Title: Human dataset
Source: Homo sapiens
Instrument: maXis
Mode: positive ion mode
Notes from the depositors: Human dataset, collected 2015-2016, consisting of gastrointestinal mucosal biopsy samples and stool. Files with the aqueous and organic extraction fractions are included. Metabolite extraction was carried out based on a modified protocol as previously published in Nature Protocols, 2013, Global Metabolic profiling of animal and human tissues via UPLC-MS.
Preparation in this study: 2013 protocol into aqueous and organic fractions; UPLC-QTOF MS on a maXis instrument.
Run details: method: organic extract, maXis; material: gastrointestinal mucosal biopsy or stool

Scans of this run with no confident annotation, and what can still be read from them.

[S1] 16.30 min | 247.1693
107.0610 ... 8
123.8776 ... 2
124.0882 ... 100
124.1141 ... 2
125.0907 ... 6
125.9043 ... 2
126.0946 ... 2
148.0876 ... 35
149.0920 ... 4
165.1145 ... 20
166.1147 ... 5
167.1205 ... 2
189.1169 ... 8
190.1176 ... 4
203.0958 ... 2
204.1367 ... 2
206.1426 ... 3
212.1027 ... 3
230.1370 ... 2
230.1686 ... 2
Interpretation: Best ion formula, uncertain: C16H23O2+. This scan alone may not settle the call.
Annotated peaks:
- 148.0876 C10H12O+•

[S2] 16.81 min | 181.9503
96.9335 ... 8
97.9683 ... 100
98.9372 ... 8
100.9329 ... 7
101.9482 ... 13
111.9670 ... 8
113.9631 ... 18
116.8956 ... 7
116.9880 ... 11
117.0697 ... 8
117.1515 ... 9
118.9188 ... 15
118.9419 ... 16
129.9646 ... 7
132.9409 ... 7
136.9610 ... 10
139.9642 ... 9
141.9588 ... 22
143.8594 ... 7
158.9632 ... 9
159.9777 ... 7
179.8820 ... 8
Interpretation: Likely inorganic or metal-containing ion.

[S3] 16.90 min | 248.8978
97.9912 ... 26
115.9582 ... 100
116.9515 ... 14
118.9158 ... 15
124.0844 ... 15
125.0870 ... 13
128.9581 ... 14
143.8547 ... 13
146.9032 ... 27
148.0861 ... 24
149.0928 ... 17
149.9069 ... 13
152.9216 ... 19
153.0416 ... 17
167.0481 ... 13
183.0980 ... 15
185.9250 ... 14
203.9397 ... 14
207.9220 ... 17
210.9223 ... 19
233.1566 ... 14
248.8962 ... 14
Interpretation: Likely inorganic or metal-containing ion.
